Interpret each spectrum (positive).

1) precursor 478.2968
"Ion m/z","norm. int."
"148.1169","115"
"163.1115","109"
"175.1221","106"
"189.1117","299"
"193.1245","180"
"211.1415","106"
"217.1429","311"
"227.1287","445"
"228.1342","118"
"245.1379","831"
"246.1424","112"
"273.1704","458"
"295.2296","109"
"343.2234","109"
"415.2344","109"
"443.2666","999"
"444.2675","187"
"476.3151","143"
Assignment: Tentative composition C23H44NO9+. The call may need more than this one scan. RT 309 s.
Peak assignments: 443.2666 C23H39O8+ | 415.2344 C21H35O8+ | 343.2234 C22H31O3+ | 273.1704 C14H25O5+ | 245.1379 C12H21O5+ | 227.1287 C12H19O4+ | 217.1429 C11H21O4+ | 193.1245 C12H17O2+ | 189.1117 C9H17O4+ | 163.1115 C11H15O+

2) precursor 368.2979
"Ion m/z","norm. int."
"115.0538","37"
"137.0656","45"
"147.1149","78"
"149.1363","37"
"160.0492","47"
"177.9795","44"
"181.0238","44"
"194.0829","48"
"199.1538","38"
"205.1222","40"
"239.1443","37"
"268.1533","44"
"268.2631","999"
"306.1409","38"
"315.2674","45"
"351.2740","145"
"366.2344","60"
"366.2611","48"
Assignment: Tentative formulas, best first: C25H38NO+ (score 0.10, explains 31%). Losses from the precursor: NH3 to 351.2740. RT 312 s.

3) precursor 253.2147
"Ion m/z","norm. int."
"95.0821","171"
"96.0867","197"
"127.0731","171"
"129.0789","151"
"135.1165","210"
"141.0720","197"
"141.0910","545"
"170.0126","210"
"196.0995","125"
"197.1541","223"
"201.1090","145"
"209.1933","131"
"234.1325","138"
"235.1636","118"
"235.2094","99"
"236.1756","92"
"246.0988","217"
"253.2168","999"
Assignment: Tentative composition C16H29O2+. This scan alone may not settle the call. RT 312 s.

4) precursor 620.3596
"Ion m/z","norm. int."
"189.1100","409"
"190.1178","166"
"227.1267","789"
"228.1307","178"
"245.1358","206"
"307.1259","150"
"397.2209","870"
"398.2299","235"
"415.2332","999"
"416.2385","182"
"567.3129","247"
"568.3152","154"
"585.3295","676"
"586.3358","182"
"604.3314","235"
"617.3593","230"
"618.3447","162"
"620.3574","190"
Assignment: Ion formula C30H54NO12+; adduct and structure open. This scan alone may not settle the call. RT 313 s.
Peak assignments: 620.3574 precursor | 604.3314 C29H50NO12+ | 585.3295 C30H49O11+ | 568.3152 C29H46NO10+ | 567.3129 C30H47O10+ | 415.2332 C21H35O8+ | 397.2209 C21H33O7+ | 245.1358 C12H21O5+ | 227.1267 C12H19O4+ | 189.1100 C9H17O4+

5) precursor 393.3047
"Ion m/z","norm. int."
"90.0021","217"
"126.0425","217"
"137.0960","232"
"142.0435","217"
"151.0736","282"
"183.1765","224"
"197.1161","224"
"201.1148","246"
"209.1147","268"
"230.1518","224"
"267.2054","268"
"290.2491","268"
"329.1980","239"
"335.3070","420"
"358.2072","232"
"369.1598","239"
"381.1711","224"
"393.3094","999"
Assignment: Tentative composition C21H42N2NaO3+. This scan alone may not settle the call. RT 315 s.

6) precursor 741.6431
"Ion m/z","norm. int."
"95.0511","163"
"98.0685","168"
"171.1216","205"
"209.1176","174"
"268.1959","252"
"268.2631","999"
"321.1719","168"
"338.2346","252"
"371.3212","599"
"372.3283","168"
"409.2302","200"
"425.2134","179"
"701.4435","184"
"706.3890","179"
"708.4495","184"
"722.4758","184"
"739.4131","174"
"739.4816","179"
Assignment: Tentative composition C42H85N4O6+. This scan alone may not settle the call. RT 316 s.

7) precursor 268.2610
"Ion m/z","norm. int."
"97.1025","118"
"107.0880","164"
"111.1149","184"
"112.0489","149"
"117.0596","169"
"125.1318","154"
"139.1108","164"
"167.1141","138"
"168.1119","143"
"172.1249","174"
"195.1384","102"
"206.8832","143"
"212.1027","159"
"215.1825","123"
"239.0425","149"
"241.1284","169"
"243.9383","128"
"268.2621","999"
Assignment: Tentative composition C17H34NO+. This scan alone may not settle the call. RT 317 s.

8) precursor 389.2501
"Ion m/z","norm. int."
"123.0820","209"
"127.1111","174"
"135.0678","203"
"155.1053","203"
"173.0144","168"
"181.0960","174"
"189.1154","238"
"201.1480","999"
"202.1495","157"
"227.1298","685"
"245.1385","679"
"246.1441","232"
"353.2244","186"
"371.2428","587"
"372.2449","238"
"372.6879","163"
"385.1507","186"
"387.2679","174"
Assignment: Ion formula C20H37O7+; adduct and structure open. This scan alone may not settle the call. RT 328 s.

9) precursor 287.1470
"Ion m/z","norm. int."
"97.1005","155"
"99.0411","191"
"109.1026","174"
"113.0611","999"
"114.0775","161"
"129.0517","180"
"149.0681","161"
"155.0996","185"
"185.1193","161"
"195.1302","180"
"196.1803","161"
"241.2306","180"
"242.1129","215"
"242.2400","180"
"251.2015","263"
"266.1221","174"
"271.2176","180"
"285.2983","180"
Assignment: By mass alone: 109.1026 C8H13+, 97.1005 C7H13+. RT 331 s.

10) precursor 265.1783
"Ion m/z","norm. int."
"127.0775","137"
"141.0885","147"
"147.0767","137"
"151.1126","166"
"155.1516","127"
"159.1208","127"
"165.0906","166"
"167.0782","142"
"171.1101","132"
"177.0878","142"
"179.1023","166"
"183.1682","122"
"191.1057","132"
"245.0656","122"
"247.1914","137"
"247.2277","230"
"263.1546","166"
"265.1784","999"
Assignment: Tentative composition C16H25O3+. This scan alone may not settle the call. RT 337 s.

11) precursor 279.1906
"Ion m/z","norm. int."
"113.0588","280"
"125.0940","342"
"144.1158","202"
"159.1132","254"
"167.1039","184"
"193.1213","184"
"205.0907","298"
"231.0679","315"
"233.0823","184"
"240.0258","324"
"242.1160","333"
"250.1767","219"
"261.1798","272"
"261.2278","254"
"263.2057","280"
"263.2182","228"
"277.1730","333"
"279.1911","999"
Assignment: Tentative composition C15H28NaO3+. Another ion of the same compound would help confirm this. RT 337 s.

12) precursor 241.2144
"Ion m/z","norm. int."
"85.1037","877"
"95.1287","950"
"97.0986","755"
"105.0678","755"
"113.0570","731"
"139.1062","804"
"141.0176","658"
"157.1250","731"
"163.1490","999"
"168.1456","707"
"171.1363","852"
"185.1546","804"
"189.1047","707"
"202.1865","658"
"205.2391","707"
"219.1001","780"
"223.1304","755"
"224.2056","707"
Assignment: Tentative composition C15H29O2+. Some main peaks are unassigned, so the spectrum may be mixed. RT 338 s.

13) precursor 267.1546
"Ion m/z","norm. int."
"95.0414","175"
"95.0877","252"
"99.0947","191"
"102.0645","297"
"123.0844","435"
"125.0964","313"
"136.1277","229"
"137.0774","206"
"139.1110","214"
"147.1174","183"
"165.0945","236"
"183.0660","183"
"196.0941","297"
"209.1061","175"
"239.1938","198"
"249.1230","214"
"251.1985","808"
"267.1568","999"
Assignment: Tentative composition C13H24NaO4+. Another ion of the same compound would help confirm this. Some main peaks are unassigned, so the spectrum may be mixed. RT 339 s.

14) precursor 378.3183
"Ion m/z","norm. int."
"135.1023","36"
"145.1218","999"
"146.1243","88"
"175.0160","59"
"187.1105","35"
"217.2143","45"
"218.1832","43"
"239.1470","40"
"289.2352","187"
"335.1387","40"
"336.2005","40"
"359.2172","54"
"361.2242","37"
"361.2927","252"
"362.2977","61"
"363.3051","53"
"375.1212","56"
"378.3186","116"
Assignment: Likely formula C20H40O5 ([M+NH4]+, ion C20H44NO5+). RT 342 s.
Ranked candidates: 1,6,11,16,21-pentaoxacyclopentacosane, C1CCOCCCCOCCCCOCCCCOCCCCOC1 as [M+NH4]+ (0.54) | 4-[4-[4-[4-(4-aminobutoxy)butoxy]butoxy]butoxy]butan-1-ol, NCCCCOCCCCOCCCCOCCCCOCCCCO as [M+H]+ (0.04) | other (0.42)
Peak assignments: 378.3186 precursor | 361.2927 C20H41O5+ | 289.2352 C16H33O4+ | 217.2143 C13H29O2+ | 145.1218 C8H17O2+

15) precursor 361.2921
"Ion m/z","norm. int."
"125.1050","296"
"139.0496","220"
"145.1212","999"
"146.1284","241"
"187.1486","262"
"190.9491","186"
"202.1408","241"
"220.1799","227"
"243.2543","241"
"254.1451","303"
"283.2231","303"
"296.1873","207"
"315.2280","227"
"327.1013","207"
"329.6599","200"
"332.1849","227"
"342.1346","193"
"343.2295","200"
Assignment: Tentative composition C20H41O5+. Another ion of the same compound would help confirm this. Some main peaks are unassigned, so the spectrum may be mixed. RT 342 s.

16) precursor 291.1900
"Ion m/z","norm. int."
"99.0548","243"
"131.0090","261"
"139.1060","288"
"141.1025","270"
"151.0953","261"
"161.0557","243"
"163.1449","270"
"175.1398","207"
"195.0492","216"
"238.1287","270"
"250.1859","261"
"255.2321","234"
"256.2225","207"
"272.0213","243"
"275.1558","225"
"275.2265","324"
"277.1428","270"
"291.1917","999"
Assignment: Tentative composition C16H28NaO3+. Another ion of the same compound would help confirm this. Some main peaks are unassigned, so the spectrum may be mixed. RT 342 s.

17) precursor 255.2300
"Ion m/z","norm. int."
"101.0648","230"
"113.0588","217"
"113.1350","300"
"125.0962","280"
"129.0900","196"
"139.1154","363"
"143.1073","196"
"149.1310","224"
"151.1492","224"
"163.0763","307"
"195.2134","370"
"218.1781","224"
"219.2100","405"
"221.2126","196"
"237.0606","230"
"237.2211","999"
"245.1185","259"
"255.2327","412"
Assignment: Tentative composition C16H31O2+. Some main peaks are unassigned, so the spectrum may be mixed. RT 343 s.

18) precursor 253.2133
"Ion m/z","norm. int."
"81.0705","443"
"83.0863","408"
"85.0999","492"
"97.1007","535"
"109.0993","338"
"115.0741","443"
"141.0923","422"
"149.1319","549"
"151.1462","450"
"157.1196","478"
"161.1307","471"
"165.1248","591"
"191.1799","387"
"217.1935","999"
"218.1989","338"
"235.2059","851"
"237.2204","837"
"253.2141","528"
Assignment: Tentative composition C16H29O2+. This scan alone may not settle the call. RT 347 s.
Peak assignments: 253.2141 precursor | 235.2059 C16H27O+ | 217.1935 C16H25+ | 191.1799 C14H23+ | 149.1319 C11H17+ | 141.0923 C8H13O2+ | 115.0741 C6H11O2+ | 97.1007 C7H13+ | 85.0999 C6H13+ | 83.0863 C6H11+ | 81.0705 C6H9+

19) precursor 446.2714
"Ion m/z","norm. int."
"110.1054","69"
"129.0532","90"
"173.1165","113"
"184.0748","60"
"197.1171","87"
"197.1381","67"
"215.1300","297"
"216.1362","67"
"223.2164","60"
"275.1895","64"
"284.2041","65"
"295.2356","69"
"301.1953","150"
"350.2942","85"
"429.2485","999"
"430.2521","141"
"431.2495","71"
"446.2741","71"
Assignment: Tentative formulas, best first: C26H40NO3S+ (score 0.58, explains 89%). Assuming C26H40NO3S+: main product ions: 429.2485 C26H37O3S+, 197.1381 C12H21S+, 197.1171 C11H17O3+, 184.0748 C12H10NO+, 173.1165 C9H17O3+, 129.0532 C6H9O3+. Losses from the precursor: NH3 to 429.2485. RT 348 s.

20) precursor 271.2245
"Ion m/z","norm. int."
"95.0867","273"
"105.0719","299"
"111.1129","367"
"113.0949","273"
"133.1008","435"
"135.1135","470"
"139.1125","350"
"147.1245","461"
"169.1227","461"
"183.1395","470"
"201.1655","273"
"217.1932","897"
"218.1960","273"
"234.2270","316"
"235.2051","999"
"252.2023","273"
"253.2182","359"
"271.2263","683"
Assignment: Tentative composition C16H31O3+. This scan alone may not settle the call. RT 349 s.
Peak assignments: 271.2263 precursor | 253.2182 C16H29O2+ | 235.2051 C16H27O+ | 217.1932 C16H25+ | 201.1655 C15H21+ | 183.1395 C11H19O2+ | 169.1227 C10H17O2+ | 139.1125 C9H15O+ | 133.1008 C10H13+ | 113.0949 C7H13O+ | 95.0867 C7H11+

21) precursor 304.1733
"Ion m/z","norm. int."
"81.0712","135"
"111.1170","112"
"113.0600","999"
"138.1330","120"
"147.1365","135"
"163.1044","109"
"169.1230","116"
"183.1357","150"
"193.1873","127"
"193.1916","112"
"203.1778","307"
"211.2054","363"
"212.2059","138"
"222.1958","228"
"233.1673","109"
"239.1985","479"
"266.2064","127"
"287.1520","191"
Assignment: Tentative composition C14H26NO6+. This scan alone may not settle the call. Some main peaks are unassigned, so the spectrum may be mixed. RT 351 s.

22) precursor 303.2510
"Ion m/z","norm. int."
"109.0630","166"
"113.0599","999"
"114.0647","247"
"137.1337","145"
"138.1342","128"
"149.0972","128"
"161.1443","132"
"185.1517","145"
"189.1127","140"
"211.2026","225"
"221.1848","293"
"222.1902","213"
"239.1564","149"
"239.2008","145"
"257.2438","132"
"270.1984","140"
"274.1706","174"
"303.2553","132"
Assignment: Tentative composition C17H35O4+. This scan alone may not settle the call. Some main peaks are unassigned, so the spectrum may be mixed. RT 353 s.

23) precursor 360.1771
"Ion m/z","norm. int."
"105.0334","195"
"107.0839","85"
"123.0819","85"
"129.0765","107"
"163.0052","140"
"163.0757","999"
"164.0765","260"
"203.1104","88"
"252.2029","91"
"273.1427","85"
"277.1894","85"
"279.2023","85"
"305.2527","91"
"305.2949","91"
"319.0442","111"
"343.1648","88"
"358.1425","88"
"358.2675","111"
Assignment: Tentative composition C20H26NO5+. This scan alone may not settle the call. RT 358 s.
Peak assignments: 163.0757 C10H11O2+ | 123.0819 C8H11O+ | 107.0839 C8H11+ | 105.0334 C7H5O+

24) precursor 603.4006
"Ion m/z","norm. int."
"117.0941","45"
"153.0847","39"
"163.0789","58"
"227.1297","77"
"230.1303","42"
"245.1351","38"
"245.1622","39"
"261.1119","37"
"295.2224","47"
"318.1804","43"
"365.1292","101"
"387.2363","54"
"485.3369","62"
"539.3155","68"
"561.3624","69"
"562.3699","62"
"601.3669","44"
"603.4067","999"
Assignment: Tentative composition C30H60NaO10+. Another ion of the same compound would help confirm this. RT 358 s.
Peak assignments: 603.4067 precursor | 561.3624 C27H54NaO10+ | 485.3369 C23H49O10+ | 387.2363 C18H36NaO7+ | 295.2224 C16H32NaO3+ | 227.1297 C12H19O4+

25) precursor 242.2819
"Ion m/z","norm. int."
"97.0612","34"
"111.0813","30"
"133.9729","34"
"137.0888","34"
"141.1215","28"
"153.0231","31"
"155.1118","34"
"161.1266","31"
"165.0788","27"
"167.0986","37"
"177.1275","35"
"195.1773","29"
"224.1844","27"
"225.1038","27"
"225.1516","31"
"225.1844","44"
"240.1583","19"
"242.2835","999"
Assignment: Tentative composition C16H36N+. This scan alone may not settle the call. RT 358 s.

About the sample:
Organism: Homo sapiens
MS platform: maXis
Material: skin swab, upper back
Clinical group: healthy
Time: Week 3
Method: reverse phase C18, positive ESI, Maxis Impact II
Dataset: Lululemon clothes study
Tags: clothes, beauty
